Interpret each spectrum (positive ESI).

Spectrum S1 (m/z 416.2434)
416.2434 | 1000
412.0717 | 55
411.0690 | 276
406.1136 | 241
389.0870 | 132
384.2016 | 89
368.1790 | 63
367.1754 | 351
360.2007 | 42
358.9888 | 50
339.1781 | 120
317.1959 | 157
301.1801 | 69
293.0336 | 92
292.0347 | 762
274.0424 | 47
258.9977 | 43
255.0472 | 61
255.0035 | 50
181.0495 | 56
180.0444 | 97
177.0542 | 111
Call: Tentative composition C24H34NO5+. This scan alone may not settle the call.

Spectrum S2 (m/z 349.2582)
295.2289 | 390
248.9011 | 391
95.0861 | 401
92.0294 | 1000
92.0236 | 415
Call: Tentative composition C18H37O6+. Some main peaks are unassigned, so the spectrum may be mixed.

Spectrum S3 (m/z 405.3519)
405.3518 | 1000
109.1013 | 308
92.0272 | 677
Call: Ion formula C30H45+; adduct and structure open. This ion alone may not settle the call.

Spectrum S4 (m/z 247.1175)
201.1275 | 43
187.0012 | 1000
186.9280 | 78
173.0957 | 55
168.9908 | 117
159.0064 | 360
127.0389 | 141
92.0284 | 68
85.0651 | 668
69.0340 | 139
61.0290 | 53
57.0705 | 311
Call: Tentative composition C11H19O6+. Some main peaks are unassigned, so the spectrum may be mixed.

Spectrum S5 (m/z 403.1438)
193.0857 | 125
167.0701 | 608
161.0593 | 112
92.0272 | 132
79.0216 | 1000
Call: Tentative formulas, best first: C19H23N4O4S+, score 0.14. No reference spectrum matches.

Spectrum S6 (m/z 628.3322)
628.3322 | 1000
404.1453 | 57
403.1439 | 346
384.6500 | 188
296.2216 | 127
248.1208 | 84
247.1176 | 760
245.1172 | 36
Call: C31H50NO12+; most likely C31H46O12 as [M+NH4]+. No structure assigned. This scan alone may not settle the call.
Chance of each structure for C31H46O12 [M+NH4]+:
3',4'-Didesulfo-4-carboxyatractyloside, C=C1C2CCC3C4(C)CC(OC5OC(CO)C(O)C(O)C5OC(=O)CC(C)C)CC(C(=O)O)(C(=O)O)C4CCC3(C2)C1O (0.46)
other (0.54)
Assigned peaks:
245.1172 C15H17O3+
247.1176 C11H19O6+
296.2216 C17H30NO3+
628.3322 C31H50NO12+ (precursor)

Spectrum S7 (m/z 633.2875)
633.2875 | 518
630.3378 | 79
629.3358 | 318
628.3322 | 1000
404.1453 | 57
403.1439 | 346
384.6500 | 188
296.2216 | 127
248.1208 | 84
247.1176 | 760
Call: Ion formula C31H46NaO12+; adduct and structure open. This scan alone may not settle the call. Some main peaks are unassigned, so the spectrum may be mixed.

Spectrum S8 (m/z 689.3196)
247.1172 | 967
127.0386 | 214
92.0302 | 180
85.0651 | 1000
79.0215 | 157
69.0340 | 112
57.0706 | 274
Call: Low-mass fragments fit 127.0386 C6H7O3+, 85.0651 C5H9O+. Tentative formulas, best first: C33H53O13S+, score 0.17. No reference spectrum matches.

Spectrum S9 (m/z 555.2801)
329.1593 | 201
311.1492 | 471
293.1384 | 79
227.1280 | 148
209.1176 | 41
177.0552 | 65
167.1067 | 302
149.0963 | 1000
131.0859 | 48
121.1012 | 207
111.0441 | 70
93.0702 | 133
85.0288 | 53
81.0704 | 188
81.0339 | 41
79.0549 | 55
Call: C28H43O11+; most likely C28H42O11 as [M+H]+. No structure assigned. Class: Saccharolipids.
Chance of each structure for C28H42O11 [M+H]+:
CC(C)(O)C1CC=C(C(=O)OCC2OC(OCCC=CCC3C(=O)CCC3CC(=O)O)C(O)C(O)C2O)CC1 (0.30)
other (0.70)
Assigned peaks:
79.0549 C6H7+
81.0339 C5H5O+
81.0704 C6H9+
85.0288 C4H5O2+
93.0702 C7H9+
111.0441 C6H7O2+
121.1012 C9H13+
131.0859 C10H11+
149.0963 C10H13O+
167.1067 C10H15O2+
177.0552 C10H9O3+
209.1176 C12H17O3+
227.1280 C12H19O4+
293.1384 C16H21O5+
311.1492 C16H23O6+
329.1593 C16H25O7+

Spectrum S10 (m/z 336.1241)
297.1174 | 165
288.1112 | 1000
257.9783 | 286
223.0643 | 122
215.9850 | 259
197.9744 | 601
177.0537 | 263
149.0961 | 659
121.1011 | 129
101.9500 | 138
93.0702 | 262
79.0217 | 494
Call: Low-mass fragments fit 149.0961 C10H13O+, 121.1011 C9H13+, 93.0702 C7H9+. Formula: undetermined. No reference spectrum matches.

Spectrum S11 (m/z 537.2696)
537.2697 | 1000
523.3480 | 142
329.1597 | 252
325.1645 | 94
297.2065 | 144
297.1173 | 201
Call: Ion formula C28H41O10+; adduct and structure open. This scan alone may not settle the call.
Chance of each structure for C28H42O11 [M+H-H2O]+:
CC(C)(O)C1CC=C(C(=O)OCC2OC(OCCC=CCC3C(=O)CCC3CC(=O)O)C(O)C(O)C2O)CC1 (0.31)
other (0.69)
Assigned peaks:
297.1173 C11H21O9+
297.2065 C17H29O4+
325.1645 C17H25O6+
329.1597 C16H25O7+
537.2697 C28H41O10+ (precursor)

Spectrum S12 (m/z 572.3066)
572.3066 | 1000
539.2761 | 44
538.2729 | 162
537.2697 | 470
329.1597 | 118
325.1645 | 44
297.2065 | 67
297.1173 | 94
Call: C28H46NO11+; most likely C28H42O11 as [M+NH4]+. No structure assigned. Class: Saccharolipids. This scan alone may not settle the call.
Chance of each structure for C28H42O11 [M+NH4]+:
CC(C)(O)C1CC=C(C(=O)OCC2OC(OCCC=CCC3C(=O)CCC3CC(=O)O)C(O)C(O)C2O)CC1 (0.40)
other (0.60)
Assigned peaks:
297.1173 C11H21O9+
297.2065 C17H29O4+
325.1645 C17H25O6+
329.1597 C16H25O7+
537.2697 C28H41O10+
572.3066 C28H46NO11+ (precursor)

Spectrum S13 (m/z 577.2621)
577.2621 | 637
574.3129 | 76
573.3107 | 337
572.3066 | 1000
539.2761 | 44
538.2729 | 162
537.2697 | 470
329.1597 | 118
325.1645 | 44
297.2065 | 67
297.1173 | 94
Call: Ion formula C28H42NaO11+; adduct and structure open. This ion alone may not settle the call.

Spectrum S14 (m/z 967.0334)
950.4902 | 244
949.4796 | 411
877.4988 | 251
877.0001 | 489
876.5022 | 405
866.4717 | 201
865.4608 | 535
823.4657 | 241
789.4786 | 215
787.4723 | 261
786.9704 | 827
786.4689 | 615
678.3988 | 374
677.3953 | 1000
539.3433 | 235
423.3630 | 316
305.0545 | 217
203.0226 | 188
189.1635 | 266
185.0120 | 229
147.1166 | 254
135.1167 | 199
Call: Losses from the precursor: C6H12O6 to 786.9704. Low-mass fragments fit 147.1166 C11H15+, 135.1167 C10H15+. Formula: undetermined. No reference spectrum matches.

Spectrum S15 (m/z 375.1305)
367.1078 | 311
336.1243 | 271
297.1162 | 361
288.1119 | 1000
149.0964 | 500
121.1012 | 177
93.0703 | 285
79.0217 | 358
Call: Low-mass fragments fit 149.0964 C10H13O+, 121.1012 C9H13+, 93.0703 C7H9+. Formula: undetermined. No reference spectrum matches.

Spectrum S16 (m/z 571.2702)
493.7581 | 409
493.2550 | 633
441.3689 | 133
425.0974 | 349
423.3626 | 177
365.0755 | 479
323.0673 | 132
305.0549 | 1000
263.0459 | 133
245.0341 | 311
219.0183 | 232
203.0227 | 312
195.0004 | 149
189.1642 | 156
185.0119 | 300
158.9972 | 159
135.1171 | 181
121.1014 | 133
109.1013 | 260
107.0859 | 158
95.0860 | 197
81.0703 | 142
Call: Low-mass fragments fit 135.1171 C10H15+, 121.1014 C9H13+, 109.1013 C8H13+, 107.0859 C8H11+, 95.0860 C7H11+, 81.0703 C6H9+. Formula: undetermined. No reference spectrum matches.

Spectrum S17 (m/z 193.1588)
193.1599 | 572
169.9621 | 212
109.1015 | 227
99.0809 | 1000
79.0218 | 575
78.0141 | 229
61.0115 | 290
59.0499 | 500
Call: Tentative composition C13H21O+.
Assigned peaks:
59.0499 C3H7O+
99.0809 C6H11O+
109.1015 C8H13+
193.1599 C13H21O+ (precursor)

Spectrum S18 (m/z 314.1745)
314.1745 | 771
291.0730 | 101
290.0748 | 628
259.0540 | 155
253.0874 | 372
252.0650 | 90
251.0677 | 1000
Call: Ion formula C19H24NO3+; adduct and structure open. This scan alone may not settle the call. Some main peaks are unassigned, so the spectrum may be mixed.

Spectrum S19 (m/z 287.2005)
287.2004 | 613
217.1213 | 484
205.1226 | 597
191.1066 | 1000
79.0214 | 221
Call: C19H27O2+; most likely C19H26O2 as [M+H]+. No structure assigned. Class: Prenol lipids.
Assigned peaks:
191.1066 C12H15O2+
205.1226 C13H17O2+
287.2004 C19H27O2+ (precursor)

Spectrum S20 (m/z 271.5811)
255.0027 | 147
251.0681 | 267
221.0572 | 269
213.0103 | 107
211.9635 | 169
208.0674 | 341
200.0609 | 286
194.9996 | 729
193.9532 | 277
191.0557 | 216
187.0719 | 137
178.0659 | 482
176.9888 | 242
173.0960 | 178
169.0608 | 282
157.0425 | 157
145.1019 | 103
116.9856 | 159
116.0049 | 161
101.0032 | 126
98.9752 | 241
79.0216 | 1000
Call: Formula: undetermined. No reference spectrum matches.

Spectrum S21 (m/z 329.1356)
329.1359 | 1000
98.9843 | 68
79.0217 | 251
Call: Ion formula C17H22NaO5+; adduct and structure open. This ion alone may not settle the call.

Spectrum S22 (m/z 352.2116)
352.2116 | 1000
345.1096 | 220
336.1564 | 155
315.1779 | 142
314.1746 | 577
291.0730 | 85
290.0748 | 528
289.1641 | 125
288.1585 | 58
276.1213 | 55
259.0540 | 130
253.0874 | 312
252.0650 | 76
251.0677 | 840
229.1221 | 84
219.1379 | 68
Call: Ion formula C19H30NO5+; adduct and structure open. This scan alone may not settle the call. Some main peaks are unassigned, so the spectrum may be mixed.
